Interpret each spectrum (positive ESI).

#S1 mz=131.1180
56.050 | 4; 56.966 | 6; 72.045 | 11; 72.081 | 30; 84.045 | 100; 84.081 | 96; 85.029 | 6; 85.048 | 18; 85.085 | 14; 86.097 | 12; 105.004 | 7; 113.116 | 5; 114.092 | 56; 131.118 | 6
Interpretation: Likely formula C6H14N2O ([M+H]+, ion C6H15N2O+). Confidence 0.95. Retention time: 0.3 min.
Candidates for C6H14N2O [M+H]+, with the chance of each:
N-acetylputrescine, CC(=O)NCCCCN: 0.38
NCCCCNCC=O (in silico): 0.06
something else: 0.56
Peaks:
56.050 C3H6N+ (loss of C3H9NO)
72.045 C3H6NO+ (loss of C3H9N)
72.081 C4H10N+ (loss of C2H5NO)
84.081 C5H10N+ (loss of CH5NO)
86.097 C5H12N+ (loss of CH3NO)
114.092 C6H12NO+ (loss of NH3)
131.118 precursor

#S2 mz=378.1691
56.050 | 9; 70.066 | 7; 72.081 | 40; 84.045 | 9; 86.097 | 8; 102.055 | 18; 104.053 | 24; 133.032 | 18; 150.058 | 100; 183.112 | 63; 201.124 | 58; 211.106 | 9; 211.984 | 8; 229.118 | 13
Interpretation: [M+H]+ of C15H27N3O6S; a weak lead is Glu-Val-Met, CSCCC(NC(=O)C(NC(=O)C(N)CCC(=O)O)C(C)C)C(=O)O or something close to it. Confidence 0.53. Retention time: 0.8 min.
Candidates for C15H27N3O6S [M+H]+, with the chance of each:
Glu-Val-Met, CSCCC(NC(=O)C(NC(=O)C(N)CCC(=O)O)C(C)C)C(=O)O: 0.53
something else: 0.47
Peaks:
56.050 C3H6N+
70.066 C4H8N+
72.081 C4H10N+
84.045 C4H6NO+
86.097 C5H12N+
102.055 C4H8NO2+
104.053 C4H10NS+
133.032 C5H9O2S+
150.058 C5H12NO2S+
183.112 C9H15N2O2+
201.124 C9H17N2O3+
229.118 C10H17N2O4+

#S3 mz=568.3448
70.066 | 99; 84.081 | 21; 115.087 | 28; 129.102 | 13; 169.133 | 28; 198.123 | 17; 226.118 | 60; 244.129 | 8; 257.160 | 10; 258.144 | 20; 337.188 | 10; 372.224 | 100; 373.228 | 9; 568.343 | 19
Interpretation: [M+H]+ of C26H45N7O7; probably CC(C)C(NC(=O)C1CCCN1)C(=O)N1CCCC1C(=O)NC(CCC(N)=O)C(=O)NC(CCCCN)C(=O)O or a near isomer. Confidence 0.75. Retention time: 2.4 min.
Candidates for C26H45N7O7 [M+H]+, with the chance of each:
CC(C)C(NC(=O)C1CCCN1)C(=O)N1CCCC1C(=O)NC(CCC(N)=O)C(=O)NC(CCCCN)C(=O)O: 0.75
something else: 0.25
Peaks:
70.066 C4H8N+
84.081 C5H10N+
115.087 C5H11N2O+
129.102 C6H13N2O+
169.133 C9H17N2O+
198.123 C9H16N3O2+
226.118 C10H16N3O3+
244.129 C10H18N3O4+
257.160 C11H21N4O3+
258.144 C9H18N6O3+•
337.188 C16H25N4O4+
372.224 C16H30N5O5+
568.343 precursor

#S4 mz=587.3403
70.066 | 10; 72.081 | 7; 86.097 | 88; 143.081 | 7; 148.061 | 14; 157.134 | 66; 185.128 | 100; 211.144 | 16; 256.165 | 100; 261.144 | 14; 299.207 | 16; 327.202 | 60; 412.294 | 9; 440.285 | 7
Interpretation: Fragments with one fitting formula: 157.134 C8H17N2O+, 148.061 C5H10NO4+, 143.081 C6H11N2O2+, 86.097 C5H12N+, 72.081 C4H10N+. Possible markers: 86.097 (leucine or isoleucine immonium). Candidate ion formulas, none certain: C26H47N6O9+ (score 0.12, explains 88%). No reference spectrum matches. Retention time: 2.7 min.

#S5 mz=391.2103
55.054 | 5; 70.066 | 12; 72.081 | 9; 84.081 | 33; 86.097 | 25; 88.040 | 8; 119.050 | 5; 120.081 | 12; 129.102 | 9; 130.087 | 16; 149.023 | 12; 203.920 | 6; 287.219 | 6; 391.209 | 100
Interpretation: Fragments with one fitting formula: 130.087 C6H12NO2+, 129.102 C6H13N2O+, 120.081 C8H10N+, 88.040 C3H6NO2+, 55.054 C4H7+. Possible markers: 120.081 (phenylalanine immonium). No formula scored well. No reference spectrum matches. Retention time: 2.9 min.

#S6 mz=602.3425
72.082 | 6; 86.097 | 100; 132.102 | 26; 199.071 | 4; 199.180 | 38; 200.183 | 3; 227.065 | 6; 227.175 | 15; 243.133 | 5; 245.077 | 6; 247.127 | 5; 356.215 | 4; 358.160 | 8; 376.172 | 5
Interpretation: Fragments with one fitting formula: 132.102 C6H14NO2+, 86.097 C5H12N+. Possible markers: 86.097 (leucine or isoleucine immonium). Candidate ion formulas, none certain: C32H48N3O8+ (score 0.15, explains 79%). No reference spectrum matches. Retention time: 2.9 min.

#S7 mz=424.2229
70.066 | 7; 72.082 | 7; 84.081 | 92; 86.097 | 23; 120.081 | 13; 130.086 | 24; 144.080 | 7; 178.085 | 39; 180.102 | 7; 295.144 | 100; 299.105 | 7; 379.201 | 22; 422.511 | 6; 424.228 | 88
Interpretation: Mass differences fit CH3NO to 379.201. Fragments with one fitting formula: 130.086 C6H12NO2+, 120.081 C8H10N+, 86.097 C5H12N+, 84.081 C5H10N+. Possible markers: 86.097 (leucine or isoleucine immonium), 84.081 (lysine or pipecolate immonium). No formula scored well. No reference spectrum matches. Retention time: 3.1 min.

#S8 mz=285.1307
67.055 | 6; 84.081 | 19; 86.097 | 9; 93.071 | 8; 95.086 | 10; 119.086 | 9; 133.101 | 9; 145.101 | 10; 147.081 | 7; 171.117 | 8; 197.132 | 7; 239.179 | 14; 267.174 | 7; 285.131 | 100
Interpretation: Fragments with one fitting formula: 171.117 C13H15+, 145.101 C11H13+, 133.101 C10H13+, 119.086 C9H11+, 95.086 C7H11+, 86.097 C5H12N+. Possible markers: 86.097 (leucine or isoleucine immonium). No formula scored well. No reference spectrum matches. Retention time: 3.1 min.

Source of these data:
Organism: Rattus norvegicus
Instrument: Q Exactive
Treatment: prebiotic diet (GOS and polydextrose)
Latitude and longitude as deposited: 42.06 N, 87.67 W
Time: time point 2
Method: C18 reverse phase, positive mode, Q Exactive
Extract: methanol-water methanol-water (1:1)
Strain: Sprague Dawley
Material: feces
Data set: ONR Primary - Stool and Plasma
Keywords: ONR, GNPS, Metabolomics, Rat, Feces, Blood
